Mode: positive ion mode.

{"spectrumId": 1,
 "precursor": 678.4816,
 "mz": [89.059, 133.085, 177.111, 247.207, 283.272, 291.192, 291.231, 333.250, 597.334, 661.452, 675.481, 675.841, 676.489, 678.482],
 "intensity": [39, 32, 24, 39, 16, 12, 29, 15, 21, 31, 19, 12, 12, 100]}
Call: Composition C35H68NO11+; not identified further. A better scan would help confirm this. Retention time: 383 s.
Peak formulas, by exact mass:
  89.059: C4H9O2+
  133.085: C6H13O3+
  177.111: C8H17O4+
  291.231: C19H31O2+
  661.452: C35H65O11+ (loss of NH3)
  678.482: C35H68NO11+ (precursor)

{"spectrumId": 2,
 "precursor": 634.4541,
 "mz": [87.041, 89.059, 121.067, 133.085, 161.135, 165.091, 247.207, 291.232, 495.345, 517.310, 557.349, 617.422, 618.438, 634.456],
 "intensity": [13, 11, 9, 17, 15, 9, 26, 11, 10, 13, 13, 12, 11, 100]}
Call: Low-mass fragments fit 89.059 C4H9O2+. Formula: undetermined. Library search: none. Retention time: 383 s.

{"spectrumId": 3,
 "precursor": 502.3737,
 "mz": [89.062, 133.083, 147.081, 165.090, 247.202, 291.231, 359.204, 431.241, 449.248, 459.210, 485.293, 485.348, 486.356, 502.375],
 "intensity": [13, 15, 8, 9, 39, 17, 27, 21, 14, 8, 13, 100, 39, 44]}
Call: Best ion formula, uncertain: C27H52NO7+. Retention time: 385 s.
Chance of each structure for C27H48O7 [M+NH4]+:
  CCCCCCCCCc1ccc(OCCOCCOCCOCCOCCOCCO)cc1 38%
  CCCCCCCCCc1ccccc1OCCOCCOCCOCCOCCOCCO 27%
  none of these 35%
Peak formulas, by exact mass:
  147.081: C10H11O+
  165.090: C10H13O2+
  359.204: C18H31O7+
  485.348: C27H49O7+ (loss of NH3)
  502.375: C27H52NO7+ (precursor)

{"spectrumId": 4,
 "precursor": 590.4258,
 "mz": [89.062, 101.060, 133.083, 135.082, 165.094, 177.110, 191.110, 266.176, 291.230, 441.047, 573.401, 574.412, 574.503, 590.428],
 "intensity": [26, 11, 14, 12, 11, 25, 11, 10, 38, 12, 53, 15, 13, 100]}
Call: Composition C31H60NO9+; not identified further. A better scan would help confirm this. Retention time: 385 s.

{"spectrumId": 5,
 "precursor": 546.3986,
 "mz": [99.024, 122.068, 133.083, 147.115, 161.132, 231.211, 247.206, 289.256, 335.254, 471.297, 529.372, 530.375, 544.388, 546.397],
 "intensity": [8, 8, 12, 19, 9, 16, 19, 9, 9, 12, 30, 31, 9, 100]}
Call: Composition C29H56NO8+; not identified further. A better scan would help confirm this. Retention time: 386 s.

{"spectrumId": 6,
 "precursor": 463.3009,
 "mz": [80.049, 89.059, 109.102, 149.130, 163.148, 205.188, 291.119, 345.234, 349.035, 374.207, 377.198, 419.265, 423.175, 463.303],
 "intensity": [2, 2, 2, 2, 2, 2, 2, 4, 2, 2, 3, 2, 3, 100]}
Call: Best ion formula, uncertain: C25H44NaO6+. This ion alone may not settle the call. Retention time: 387 s.

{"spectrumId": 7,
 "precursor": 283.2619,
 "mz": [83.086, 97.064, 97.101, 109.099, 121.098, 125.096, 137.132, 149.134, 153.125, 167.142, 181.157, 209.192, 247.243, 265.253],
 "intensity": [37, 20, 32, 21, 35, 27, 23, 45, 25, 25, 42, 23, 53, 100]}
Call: Likely formula C18H34O2 ([M+H]+, ion C18H35O2+). Retention time: 388 s.

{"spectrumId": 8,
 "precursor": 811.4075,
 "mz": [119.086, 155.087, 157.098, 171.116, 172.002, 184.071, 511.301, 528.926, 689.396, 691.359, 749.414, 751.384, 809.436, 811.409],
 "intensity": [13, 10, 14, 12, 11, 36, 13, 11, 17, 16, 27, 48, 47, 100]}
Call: Precursor loses C2H4O2 to 751.384. Low-mass fragments fit 171.116 C13H15+, 119.086 C9H11+. Formula: undetermined. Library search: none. Retention time: 390 s.

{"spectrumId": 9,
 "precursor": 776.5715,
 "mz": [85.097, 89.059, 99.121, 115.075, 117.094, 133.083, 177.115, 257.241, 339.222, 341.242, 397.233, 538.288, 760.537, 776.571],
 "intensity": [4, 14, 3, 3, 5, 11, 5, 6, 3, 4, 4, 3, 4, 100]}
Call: Best ion formula, uncertain: C38H82NO14+. A better scan would help confirm this. Retention time: 390 s.

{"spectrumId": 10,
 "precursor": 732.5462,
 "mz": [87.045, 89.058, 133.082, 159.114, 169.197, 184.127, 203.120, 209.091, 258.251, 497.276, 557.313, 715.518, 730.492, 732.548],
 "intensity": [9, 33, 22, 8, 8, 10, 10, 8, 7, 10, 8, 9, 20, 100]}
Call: Best ion formula, uncertain: C36H78NO13+. Retention time: 390 s.

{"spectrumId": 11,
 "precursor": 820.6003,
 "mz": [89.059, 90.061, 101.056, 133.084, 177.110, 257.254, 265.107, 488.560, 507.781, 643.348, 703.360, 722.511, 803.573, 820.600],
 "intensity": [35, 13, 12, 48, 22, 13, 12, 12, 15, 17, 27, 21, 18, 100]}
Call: Best ion formula, uncertain: C40H86NO15+. A better scan would help confirm this. Retention time: 390 s.

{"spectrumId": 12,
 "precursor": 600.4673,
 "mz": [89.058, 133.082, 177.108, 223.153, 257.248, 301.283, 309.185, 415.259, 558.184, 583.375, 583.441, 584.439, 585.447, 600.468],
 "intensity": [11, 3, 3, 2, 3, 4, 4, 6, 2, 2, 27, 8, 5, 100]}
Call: Best ion formula, uncertain: C30H66NO10+. Retention time: 393 s.
Peak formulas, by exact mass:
  89.058: C4H9O2+
  223.153: C10H23O5+
  257.248: C16H33O2+
  583.441: C30H63O10+ (loss of NH3)
  584.439: C29H62NO10+ (loss of CH4)
  600.468: C30H66NO10+ (precursor)

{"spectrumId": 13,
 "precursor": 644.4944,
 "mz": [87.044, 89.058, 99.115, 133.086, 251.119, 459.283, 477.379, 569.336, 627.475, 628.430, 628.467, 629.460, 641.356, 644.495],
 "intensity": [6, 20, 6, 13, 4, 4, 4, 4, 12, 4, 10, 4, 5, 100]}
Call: Best ion formula, uncertain: C32H70NO11+. A better scan would help confirm this. Retention time: 394 s.

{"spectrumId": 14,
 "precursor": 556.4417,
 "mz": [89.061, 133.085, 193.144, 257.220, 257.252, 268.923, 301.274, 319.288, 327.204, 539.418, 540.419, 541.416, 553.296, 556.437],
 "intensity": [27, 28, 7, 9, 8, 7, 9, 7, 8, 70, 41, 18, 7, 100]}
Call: Likely formula C28H58O9 ([M+NH4]+, ion C28H62NO9+). Retention time: 394 s.

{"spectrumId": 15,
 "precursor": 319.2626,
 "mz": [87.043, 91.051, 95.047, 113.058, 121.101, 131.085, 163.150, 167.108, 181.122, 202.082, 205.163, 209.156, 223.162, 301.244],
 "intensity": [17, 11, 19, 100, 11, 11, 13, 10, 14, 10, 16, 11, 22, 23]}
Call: Best ion formula, uncertain: C21H35O2+. Retention time: 394 s.

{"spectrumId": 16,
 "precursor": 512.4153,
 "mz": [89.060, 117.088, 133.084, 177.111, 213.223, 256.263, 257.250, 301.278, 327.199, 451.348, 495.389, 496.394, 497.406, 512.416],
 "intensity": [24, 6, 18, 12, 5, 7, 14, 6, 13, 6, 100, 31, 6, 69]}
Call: [M+NH4]+ of C26H54O8; a weak lead is Dodecylheptaglycol, CCCCCCCCCCCCOCCOCCOCCOCCOCCOCCOCCO or something close to it. Class: Organooxygen compounds. Retention time: 396 s.
Chance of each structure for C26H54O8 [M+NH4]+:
  Dodecylheptaglycol, CCCCCCCCCCCCOCCOCCOCCOCCOCCOCCOCCO 65%
  none of these 35%
Peak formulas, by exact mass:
  89.060: C4H9O2+
  177.111: C8H17O4+
  256.263: C16H34NO+
  327.199: C14H31O8+
  495.389: C26H55O8+ (loss of NH3)
  512.416: C26H58NO8+ (precursor)

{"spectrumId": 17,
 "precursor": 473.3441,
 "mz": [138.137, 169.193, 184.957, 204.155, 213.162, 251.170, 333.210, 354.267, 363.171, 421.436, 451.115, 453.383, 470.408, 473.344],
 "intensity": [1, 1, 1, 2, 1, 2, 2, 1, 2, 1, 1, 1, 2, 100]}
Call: Best ion formula, uncertain: C24H50NaO7+. This ion alone may not settle the call. Retention time: 396 s.

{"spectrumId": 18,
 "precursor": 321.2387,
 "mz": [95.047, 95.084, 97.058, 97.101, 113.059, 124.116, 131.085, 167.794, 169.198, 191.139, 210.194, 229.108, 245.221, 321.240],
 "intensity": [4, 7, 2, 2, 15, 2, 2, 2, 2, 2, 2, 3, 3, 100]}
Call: Best ion formula, uncertain: C18H34NaO3+. A better scan would help confirm this. Retention time: 396 s.

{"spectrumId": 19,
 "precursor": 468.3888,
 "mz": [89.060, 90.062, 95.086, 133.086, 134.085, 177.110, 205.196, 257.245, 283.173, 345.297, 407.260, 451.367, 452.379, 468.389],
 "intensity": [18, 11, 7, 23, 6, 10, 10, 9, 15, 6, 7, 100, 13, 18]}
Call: Best ion formula, uncertain: C24H54NO7+. A better scan would help confirm this. Retention time: 396 s.

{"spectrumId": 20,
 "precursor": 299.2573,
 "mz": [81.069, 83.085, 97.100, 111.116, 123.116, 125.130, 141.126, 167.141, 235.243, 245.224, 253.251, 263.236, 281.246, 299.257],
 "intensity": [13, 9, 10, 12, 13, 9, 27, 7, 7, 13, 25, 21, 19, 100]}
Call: Likely formula C18H34O3 ([M+H]+, ion C18H35O3+). Retention time: 397 s.
Chance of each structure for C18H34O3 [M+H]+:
  10-Oxooctadecanoic acid, CCCCCCCCC(=O)CCCCCCCCC(=O)O 26%
  FA 18:1+1O, CCCCCCCCC1OC1CCCCCCCC(=O)O 5%
  none of these 69%
Peak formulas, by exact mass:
  81.069: C6H9+
  83.085: C6H11+
  97.100: C7H13+
  111.116: C8H15+
  123.116: C9H15+
  245.224: C18H29+ (loss of 3 H2O)
  253.251: C17H33O+ (loss of CH2O2)
  263.236: C18H31O+ (loss of 2 H2O)
  281.246: C18H33O2+ (loss of H2O)
  299.257: C18H35O3+ (precursor)

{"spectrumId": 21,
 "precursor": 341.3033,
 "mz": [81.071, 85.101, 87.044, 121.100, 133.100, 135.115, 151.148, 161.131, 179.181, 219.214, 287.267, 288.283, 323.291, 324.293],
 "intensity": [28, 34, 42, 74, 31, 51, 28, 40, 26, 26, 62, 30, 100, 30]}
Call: Composition C21H41O3+; not identified further. A better scan would help confirm this. Retention time: 399 s.

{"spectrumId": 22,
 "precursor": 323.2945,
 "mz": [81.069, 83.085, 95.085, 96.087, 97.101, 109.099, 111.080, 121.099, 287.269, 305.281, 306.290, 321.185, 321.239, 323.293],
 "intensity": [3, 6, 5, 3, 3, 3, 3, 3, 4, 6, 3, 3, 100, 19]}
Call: Composition C21H39O2+; not identified further. A better scan would help confirm this. Much of the strong signal is not assigned to this ion. Retention time: 399 s.

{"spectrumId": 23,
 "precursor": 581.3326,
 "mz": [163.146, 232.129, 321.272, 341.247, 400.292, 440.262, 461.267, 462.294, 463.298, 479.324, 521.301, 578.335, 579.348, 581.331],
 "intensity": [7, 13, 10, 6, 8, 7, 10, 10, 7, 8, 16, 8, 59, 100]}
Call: Best ion formula, uncertain: C31H49O10+. A better scan would help confirm this. Retention time: 401 s.

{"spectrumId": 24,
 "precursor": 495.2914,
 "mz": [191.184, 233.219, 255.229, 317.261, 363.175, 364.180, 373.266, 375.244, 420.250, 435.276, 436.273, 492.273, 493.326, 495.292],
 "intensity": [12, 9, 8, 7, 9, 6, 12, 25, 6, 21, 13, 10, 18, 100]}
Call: Best ion formula, uncertain: C25H44NaO8+. A better scan would help confirm this. Retention time: 402 s.

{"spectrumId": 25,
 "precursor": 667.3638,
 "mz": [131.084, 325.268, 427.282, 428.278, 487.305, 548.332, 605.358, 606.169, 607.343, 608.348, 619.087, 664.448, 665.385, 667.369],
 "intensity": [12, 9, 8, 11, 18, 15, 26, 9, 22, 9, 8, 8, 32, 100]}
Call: Precursor loses C2H4O2 to 607.343. Formula: undetermined. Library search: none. Retention time: 403 s.

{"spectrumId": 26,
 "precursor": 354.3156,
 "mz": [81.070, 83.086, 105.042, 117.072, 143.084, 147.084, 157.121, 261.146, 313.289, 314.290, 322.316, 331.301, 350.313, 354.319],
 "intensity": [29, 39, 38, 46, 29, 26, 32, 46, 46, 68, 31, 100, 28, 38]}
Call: Low-mass fragments fit 83.086 C6H11+, 81.070 C6H9+. Formula: undetermined. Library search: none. Retention time: 404 s.

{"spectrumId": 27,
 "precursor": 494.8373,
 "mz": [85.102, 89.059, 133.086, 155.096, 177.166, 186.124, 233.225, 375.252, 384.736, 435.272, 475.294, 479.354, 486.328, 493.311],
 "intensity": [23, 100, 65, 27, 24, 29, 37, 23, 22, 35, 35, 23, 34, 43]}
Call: Low-mass fragments fit 133.086 C6H13O3+, 89.059 C4H9O2+. Formula: undetermined. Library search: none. Retention time: 405 s.

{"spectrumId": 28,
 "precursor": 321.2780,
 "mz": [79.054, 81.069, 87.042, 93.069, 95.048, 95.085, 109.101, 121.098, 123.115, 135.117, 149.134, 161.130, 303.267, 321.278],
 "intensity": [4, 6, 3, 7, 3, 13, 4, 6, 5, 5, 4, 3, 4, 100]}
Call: Composition C21H37O2+; not identified further. Retention time: 406 s.

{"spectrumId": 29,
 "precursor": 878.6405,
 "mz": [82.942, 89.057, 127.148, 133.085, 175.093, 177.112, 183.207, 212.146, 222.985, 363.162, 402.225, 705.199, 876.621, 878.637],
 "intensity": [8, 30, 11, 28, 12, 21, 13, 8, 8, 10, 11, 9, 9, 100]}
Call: Best ion formula, uncertain: C43H92NO16+. A better scan would help confirm this. Retention time: 407 s.

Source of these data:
Organism: Homo sapiens
Instrument: maXis
Study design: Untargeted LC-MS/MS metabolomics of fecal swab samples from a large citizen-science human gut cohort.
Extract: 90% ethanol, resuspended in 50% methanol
Material: feces
Clinical group: unhealthy (not otherwise specified)
Study: AmericanGut3K dataset
